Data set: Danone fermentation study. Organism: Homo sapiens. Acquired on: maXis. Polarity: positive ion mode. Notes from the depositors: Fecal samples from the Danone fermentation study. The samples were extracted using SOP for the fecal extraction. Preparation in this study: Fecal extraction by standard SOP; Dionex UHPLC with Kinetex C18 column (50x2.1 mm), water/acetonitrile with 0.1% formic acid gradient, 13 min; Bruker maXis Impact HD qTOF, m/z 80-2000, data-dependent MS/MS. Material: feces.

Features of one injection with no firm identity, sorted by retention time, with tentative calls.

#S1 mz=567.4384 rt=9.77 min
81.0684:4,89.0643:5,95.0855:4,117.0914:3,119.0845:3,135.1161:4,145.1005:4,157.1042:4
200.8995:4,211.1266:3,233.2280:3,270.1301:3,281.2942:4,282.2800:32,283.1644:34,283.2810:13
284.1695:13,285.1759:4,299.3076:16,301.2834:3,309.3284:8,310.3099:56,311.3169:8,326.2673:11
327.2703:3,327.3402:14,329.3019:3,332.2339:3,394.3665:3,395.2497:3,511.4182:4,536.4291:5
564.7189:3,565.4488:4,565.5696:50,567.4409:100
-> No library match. No formula scored well. Low-mass fragments fit 145.1005 C11H13+, 135.1161 C10H15+, 95.0855 C7H11+.

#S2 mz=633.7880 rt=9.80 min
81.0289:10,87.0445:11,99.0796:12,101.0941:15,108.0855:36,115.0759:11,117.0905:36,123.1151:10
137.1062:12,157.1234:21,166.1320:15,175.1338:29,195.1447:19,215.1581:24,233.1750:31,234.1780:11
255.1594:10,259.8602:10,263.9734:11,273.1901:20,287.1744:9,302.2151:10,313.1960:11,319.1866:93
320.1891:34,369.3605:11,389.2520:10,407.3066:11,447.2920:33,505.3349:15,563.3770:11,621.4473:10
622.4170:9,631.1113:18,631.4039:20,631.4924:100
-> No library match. No formula scored well. Low-mass fragments fit 137.1062 C8H13N2+, 115.0759 C6H11O2+, 87.0445 C4H7O2+.

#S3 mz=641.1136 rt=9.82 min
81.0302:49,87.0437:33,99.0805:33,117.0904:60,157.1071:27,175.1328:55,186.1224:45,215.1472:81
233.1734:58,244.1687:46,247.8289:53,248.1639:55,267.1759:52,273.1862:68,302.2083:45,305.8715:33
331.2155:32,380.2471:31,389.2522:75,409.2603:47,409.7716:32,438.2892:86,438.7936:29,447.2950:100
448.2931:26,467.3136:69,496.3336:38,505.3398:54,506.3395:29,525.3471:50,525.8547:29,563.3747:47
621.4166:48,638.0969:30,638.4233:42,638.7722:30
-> Tentative composition C30H25O16+. A better scan would help confirm this. Much of the strong signal is not assigned to this ion.

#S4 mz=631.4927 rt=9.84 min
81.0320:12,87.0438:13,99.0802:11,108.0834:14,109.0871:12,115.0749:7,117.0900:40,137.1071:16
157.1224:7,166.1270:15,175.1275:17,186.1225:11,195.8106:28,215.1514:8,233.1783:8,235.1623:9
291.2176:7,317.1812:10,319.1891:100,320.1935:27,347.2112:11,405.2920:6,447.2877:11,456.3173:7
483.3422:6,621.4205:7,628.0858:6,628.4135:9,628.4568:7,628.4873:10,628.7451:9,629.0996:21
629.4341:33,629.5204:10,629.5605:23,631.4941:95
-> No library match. No formula scored well. Low-mass fragments fit 157.1224 C9H17O2+, 137.1071 C8H13N2+, 87.0438 C4H7O2+.

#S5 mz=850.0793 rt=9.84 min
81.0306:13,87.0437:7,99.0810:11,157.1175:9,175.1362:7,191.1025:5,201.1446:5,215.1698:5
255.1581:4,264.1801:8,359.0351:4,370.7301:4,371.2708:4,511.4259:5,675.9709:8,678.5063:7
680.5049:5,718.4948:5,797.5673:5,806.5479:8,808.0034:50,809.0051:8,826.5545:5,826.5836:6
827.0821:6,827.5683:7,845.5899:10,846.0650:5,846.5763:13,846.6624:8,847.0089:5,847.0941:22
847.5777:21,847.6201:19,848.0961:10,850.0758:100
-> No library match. No formula scored well. Low-mass fragments fit 99.0810 C6H11O+, 87.0437 C4H7O2+.

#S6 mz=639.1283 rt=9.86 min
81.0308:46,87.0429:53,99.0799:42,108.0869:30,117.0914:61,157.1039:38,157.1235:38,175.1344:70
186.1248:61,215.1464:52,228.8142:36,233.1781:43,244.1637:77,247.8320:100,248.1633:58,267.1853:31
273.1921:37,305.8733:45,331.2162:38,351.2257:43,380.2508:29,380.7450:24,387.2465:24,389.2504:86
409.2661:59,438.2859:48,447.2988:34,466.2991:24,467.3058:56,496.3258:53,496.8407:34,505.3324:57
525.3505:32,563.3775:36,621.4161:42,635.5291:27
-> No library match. No formula scored well. Low-mass fragments fit 117.0914 C6H13O2+, 87.0429 C4H7O2+.

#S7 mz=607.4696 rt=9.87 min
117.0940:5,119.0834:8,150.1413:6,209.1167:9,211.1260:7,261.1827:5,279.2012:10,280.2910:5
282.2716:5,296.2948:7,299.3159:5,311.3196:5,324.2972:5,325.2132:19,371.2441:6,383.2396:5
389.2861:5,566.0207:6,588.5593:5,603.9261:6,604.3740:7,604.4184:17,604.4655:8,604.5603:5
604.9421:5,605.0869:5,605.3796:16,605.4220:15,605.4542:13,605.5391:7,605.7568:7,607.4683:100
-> Tentative composition C38H64NaO4+.

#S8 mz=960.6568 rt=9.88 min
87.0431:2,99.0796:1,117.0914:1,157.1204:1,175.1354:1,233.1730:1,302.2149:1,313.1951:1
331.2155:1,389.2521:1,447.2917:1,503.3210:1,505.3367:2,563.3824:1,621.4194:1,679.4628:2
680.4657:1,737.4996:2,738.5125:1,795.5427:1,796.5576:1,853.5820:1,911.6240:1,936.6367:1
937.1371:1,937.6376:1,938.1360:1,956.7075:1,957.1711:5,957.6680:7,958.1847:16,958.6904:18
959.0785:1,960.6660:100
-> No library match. No formula scored well. Low-mass fragments fit 117.0914 C6H13O2+, 87.0431 C4H7O2+.

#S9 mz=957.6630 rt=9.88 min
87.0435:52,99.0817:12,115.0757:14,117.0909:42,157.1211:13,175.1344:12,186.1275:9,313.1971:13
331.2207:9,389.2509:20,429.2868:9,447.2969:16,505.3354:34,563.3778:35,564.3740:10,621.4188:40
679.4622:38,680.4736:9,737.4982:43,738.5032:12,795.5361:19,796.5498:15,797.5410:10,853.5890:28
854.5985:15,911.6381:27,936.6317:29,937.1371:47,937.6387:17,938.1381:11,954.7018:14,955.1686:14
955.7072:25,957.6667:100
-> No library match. No formula scored well. Low-mass fragments fit 117.0909 C6H13O2+, 115.0757 C6H11O2+, 87.0435 C4H7O2+.

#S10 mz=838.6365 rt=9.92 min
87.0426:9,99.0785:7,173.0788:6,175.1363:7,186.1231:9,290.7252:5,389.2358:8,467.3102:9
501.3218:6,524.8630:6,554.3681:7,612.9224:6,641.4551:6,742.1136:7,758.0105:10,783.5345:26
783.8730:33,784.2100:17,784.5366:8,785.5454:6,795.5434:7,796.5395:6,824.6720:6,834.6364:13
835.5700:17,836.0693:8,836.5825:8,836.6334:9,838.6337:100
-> Tentative composition C46H89NNaO10+. Another ion of the same compound would help confirm this.

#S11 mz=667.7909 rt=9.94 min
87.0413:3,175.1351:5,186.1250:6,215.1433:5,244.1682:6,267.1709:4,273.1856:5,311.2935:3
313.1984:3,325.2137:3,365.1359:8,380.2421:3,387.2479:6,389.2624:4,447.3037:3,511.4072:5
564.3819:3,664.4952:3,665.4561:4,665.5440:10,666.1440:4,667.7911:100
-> Reads as inorganic or metal-containing ion. A better scan would help confirm this.

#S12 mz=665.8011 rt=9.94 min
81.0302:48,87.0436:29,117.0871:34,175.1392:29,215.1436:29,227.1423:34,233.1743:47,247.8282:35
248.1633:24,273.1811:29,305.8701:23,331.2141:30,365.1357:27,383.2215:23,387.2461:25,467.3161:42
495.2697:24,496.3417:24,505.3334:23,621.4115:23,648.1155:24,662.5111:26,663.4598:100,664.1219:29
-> Reads as inorganic or metal-containing ion. A better scan would help confirm this.

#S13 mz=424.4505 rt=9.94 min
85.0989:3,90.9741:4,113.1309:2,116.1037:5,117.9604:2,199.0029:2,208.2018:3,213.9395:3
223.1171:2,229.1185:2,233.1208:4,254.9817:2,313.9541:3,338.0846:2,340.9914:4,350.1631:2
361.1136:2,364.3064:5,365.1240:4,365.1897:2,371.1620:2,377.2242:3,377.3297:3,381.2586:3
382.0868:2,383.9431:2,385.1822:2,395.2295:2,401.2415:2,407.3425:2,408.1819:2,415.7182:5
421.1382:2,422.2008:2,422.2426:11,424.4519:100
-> Tentative composition C28H58NO+. A better scan would help confirm this.

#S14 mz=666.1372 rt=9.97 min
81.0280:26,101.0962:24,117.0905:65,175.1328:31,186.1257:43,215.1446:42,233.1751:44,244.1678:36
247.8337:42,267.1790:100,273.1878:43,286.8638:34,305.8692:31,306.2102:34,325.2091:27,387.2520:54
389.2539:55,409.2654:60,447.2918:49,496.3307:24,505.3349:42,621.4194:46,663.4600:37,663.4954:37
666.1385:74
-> Reads as inorganic or metal-containing ion. A better scan would help confirm this.

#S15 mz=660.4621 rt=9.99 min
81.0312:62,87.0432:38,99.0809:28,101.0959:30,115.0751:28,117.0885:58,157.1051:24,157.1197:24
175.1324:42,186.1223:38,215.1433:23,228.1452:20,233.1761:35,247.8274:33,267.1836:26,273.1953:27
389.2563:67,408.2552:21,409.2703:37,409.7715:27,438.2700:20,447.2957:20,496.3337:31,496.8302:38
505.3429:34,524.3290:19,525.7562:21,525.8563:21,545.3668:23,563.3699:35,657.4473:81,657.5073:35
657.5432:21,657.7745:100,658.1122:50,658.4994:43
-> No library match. No formula scored well. Low-mass fragments fit 99.0809 C6H11O+, 87.0432 C4H7O2+.

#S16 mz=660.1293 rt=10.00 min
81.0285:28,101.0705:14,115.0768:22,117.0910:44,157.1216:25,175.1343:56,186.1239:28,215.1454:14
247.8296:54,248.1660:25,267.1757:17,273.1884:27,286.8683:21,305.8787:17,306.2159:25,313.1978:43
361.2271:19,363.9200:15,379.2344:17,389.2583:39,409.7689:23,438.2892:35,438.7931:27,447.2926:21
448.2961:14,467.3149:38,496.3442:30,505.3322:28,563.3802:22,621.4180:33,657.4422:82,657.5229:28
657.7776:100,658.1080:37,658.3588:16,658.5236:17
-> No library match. No formula scored well. Low-mass fragments fit 117.0910 C6H13O2+, 101.0705 C4H9N2O+.
